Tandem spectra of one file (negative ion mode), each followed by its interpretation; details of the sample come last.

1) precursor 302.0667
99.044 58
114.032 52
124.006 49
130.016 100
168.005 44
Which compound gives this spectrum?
[M+Cl]- of C10H13N5O4; a weak lead is Adenosine, Nc1ncnc2c1ncn2C1OC(CO)C(O)C1O or something close to it. Likely class: Purine nucleosides. Another ion of the same compound would help confirm this. Confidence 0.60. RT 35 s. CE 40.

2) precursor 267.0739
67.982 7
116.995 8 C2HN2O4- loss of C8H10N2O
131.012 11
134.046 16 C4H8NO4- loss of C6H3N3O
135.030 100 C4H7O5- loss of C6H4N4
135.050 14
140.995 12 C4HN2O4- loss of C6H10N2O
171.014 11
178.992 19
181.010 8
199.010 12 C5H3N4O5- loss of C5H8
206.987 17
210.054 9
223.134 14
226.994 13
238.995 7
247.002 9
267.072 46 C10H11N4O5- (precursor)
Identity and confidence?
Likely formula C10H12N4O5 ([M-H]-, ion C10H11N4O5-). Confidence 0.81. RT 36 s. CE 40.
Chance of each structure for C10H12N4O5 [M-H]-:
- 0.34 Inosine, O=c1nc[nH]c2c1ncn2C1OC(CO)C(O)C1O
- 0.15 Allopurinol riboside, OCC1OC(n2ncc3c(O)ncnc32)C(O)C1O
- 0.03 O=c1ncn(C2OC(CO)C(O)C2O)c2nc[nH]c12
- 0.48 other

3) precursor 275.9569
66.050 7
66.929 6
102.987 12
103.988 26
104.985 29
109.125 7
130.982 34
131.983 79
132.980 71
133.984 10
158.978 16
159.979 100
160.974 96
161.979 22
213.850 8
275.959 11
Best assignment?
Reads as inorganic or metal-containing ion. Confidence 0.80. RT 41 s. CE 40.

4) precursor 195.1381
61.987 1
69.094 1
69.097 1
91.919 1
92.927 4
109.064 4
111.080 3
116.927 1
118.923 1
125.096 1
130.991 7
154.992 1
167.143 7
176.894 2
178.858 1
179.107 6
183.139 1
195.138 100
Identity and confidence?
Neutral losses: CO to 167.143. Formula: undetermined. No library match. RT 45 s. CE 40.

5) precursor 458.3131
59.012 46
61.000 7
115.150 8
158.977 11
200.790 7
211.915 7
269.212 100 C16H29O3- loss of C8H15NO4
Best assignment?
Ion formula probably C24H44NO7-. Confidence 0.83. RT 51 s. CE 40.

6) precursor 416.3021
106.143 20
227.202 100 C14H27O2- loss of C8H15NO4
271.228 41 C16H31O3- loss of C6H11NO3
290.099 19
What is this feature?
Ion formula probably C22H42NO6-. Likely class: Fatty Acyls. Confidence 0.90. RT 59 s. CE 40.

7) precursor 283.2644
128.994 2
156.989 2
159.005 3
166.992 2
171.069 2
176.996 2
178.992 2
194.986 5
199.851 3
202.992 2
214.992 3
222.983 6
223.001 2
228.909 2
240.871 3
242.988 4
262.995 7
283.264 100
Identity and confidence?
Ion formula probably C18H35O2-. This scan alone may not settle the call. RT 109 s. CE 40.

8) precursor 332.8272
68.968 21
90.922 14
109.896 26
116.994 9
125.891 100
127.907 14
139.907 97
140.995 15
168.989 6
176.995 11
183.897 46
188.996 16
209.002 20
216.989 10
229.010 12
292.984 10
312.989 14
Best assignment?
Reads as inorganic or metal-containing ion. Confidence 0.80. RT 181 s. CE 40.

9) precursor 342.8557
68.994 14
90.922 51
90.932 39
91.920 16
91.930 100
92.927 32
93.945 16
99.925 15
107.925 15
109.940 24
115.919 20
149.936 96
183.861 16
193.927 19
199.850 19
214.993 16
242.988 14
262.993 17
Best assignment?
Reads as inorganic or metal-containing ion. Confidence 0.80. RT 232 s. CE 40.

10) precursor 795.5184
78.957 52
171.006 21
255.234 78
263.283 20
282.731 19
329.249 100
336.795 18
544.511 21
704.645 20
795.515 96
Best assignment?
Ion formula probably C44H76O10P-. RT 350 s. CE 40.

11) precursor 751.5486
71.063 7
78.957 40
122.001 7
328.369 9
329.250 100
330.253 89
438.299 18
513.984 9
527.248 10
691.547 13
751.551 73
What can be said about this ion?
Composition C43H77NO7P-; not identified further. What was isolated is the M+1 isotope of that ion. RT 548 s. CE 40.

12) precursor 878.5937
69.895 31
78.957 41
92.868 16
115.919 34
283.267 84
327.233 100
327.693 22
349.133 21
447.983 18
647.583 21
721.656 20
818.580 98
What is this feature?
Likely formula C48H84NO8P ([M+HCOO]-, ion C49H85NO10P-). RT 671 s. CE 40.

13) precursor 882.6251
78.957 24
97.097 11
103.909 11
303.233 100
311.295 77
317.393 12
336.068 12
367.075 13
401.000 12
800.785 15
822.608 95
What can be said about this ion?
[M+HCOO]- of PC 40:4, C48H88NO8P. RT 752 s. CE 40.

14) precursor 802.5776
78.957 35
194.013 12 C9H7O3P-•
242.200 15
355.264 100 C24H35O2-
464.311 19
540.848 15
802.586 46
Which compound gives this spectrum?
Likely formula C47H82NO7P ([M-H]-, ion C47H81NO7P-). Likely class: Glycerophospholipids. This scan alone may not settle the call. Confidence 0.92. RT 764 s. CE 40.

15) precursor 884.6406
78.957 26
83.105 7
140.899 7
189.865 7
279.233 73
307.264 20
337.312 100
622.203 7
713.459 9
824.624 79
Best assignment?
Composition C49H91NO10P-; not identified further. RT 780 s. CE 40.

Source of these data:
Species: Mus musculus
MS platform: Thermo Q Exactive Plus Orbitrap
Study design: Cardiac lipidome changes were profiled in mice after transverse aortic constriction (TAC) or sham surgery at 3 days, 2 weeks and 8 weeks. Hepatocyte-specific and cardiomyocyte-specific Fgf21 knockout mice at 8 weeks post-TAC were compared with floxed controls to separate endocrine from autocrine FGF21 effects.
Run details: method: negative ion mode, reversed phase C18; material: heart; time: 2 weeks post-surgery; genotype: Fgf21 floxed control (wild type); treatment: sham surgery (control)
Project: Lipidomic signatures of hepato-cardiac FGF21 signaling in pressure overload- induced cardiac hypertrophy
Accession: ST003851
